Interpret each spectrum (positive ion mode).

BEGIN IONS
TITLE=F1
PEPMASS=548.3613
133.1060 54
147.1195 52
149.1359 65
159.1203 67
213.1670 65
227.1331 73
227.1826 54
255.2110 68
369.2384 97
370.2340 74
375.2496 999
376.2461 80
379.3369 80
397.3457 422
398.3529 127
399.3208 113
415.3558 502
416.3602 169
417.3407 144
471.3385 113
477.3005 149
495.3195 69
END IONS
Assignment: Ion formula probably C28H54NO7S+. This ion alone may not settle the call. RT = 5.7 min

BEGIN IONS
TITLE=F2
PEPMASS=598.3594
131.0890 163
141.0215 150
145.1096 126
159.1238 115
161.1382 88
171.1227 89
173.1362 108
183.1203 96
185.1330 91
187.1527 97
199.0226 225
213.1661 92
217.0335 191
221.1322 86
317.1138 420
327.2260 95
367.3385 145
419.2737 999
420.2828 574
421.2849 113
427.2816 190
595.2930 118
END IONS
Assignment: Ion formula probably C32H53O10+. What was isolated is the M+1 isotope of that ion. RT = 5.8 min

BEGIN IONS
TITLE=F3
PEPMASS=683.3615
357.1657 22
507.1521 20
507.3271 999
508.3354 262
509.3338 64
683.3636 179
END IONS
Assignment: Losses from the precursor: C6H8O6 to 507.3271. Candidate ion formulas, none certain: C35H55O13+ 0.15. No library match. RT = 5.9 min

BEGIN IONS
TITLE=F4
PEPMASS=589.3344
133.1009 38
147.1210 90
153.1053 66
159.1217 55
161.1328 49 C12H17+
173.1403 38
175.1526 53
185.1310 37
199.0298 49
199.1064 55
215.1852 35
255.2127 999 C19H27+
257.2121 35
273.2233 129 C19H29O+
301.1450 91 C18H21O4+
313.1775 477 C20H25O3+
314.1809 72
413.3030 382 C27H41O3+
414.3021 149
416.3143 35
449.1921 42
449.2451 35
END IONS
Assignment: Ion formula probably C33H49O9+. RT = 6.4 min

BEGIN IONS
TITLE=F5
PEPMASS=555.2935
108.0978 32
141.0166 34
146.9879 28
173.1295 34
184.0724 32
185.0779 50 C7H14NaO4+
217.1564 28
241.1635 34
241.1966 28
247.1772 27
301.1437 86
457.3109 37
458.3344 37
460.4088 54
461.4031 27
473.3362 39
475.2407 54
475.3354 999 C27H48NaO5+ (loss of SO3)
476.2504 38
476.3411 207
477.3448 62
499.3103 27
END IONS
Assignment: C27H48NaO8S+; most likely C27H48O8S as [M+Na]+. No structure assigned. Class: Steroids and steroid derivatives. RT = 6.7 min

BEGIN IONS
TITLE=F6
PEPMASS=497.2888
107.0894 85
109.1061 72
119.0924 65
133.1048 66 C7H17S+
135.1220 61
145.1062 96
147.1247 98
159.1210 93 C9H19S+
161.0985 59 C8H17OS+
161.1328 214 C12H17+
173.1394 121
199.0211 235 C12H7OS+
213.1679 158 C13H25S+
231.1691 64
255.2130 999 C16H31S+
256.2118 262
291.2335 71
305.2396 85
399.3173 574
400.3018 82
400.3306 109
417.3347 144 C27H45O3+ (loss of SO3)
END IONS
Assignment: Tentatively 5b-Cyprinol sulfate, CC(CCCC(CO)COS(=O)(=O)O)C1CCC2C3C(O)CC4CC(O)CCC4(C)C3CC(O)C12C or a related isomer (C27H48O8S, [M+H-2H2O]+). Class: Steroids and steroid derivatives. A better scan would help confirm this. RT = 7.2 min.
Structure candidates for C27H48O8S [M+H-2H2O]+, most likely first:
5b-Cyprinol sulfate, CC(CCCC(CO)COS(=O)(=O)O)C1CCC2C3C(O)CC4CC(O)CCC4(C)C3CC(O)C12C: 0.20
something else: 0.80

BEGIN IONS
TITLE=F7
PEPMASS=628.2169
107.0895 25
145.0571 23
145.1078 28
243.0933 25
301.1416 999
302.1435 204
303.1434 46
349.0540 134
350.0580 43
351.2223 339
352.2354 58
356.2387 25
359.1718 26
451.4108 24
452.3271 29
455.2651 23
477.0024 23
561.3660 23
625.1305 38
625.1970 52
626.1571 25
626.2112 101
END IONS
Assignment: Candidate ion formulas, none certain: C28H38NO15+ 0.08. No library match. RT = 7.4 min

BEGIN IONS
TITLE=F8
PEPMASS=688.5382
149.1366 24
184.0758 131 C12H10NO+
216.9251 45
224.2368 175 C15H30N+
225.2428 31
236.1696 61
236.2382 999 C16H30N+
237.2419 206
254.2027 26
254.2464 156 C16H32NO+
272.2586 60 C16H34NO2+
301.1451 26
479.4691 25
490.4636 162 C32H60NO2+
491.4219 30
491.4685 89
492.4720 55 C32H62NO2+
493.4758 27
508.4688 66 C32H62NO3+
670.5038 25
670.5486 27
686.4534 31
END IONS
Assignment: Tentatively the lipid HexCer 32:1;O3 (C38H73NO9, [M+H]+). RT = 8.0 min

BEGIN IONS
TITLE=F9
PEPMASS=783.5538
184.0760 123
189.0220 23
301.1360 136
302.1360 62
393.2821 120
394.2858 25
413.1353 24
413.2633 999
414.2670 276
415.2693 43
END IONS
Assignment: Ion formula probably C44H80O9P+. This ion alone may not settle the call. RT = 8.2 min

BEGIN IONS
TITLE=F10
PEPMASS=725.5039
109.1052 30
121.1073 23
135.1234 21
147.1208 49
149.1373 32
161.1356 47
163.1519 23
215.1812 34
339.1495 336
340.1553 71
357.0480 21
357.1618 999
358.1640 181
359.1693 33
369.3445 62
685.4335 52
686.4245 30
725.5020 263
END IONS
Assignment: Ion formula probably C41H74O8P+. This ion alone may not settle the call. RT = 11.0 min

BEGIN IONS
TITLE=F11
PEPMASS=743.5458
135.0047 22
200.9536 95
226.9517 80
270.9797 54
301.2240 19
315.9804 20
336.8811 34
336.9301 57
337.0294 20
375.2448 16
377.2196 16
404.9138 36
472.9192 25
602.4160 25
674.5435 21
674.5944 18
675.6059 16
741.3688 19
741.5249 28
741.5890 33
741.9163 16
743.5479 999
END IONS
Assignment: Ion formula probably C41H77NO8P+. What was isolated is the M+1 isotope of that ion. RT = 11.6 min

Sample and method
Source given for the study: animalia
Acquired on: maXis
Preparation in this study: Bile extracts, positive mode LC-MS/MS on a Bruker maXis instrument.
Method: positive mode LC-MS/MS, maXis
Material: bile
Project: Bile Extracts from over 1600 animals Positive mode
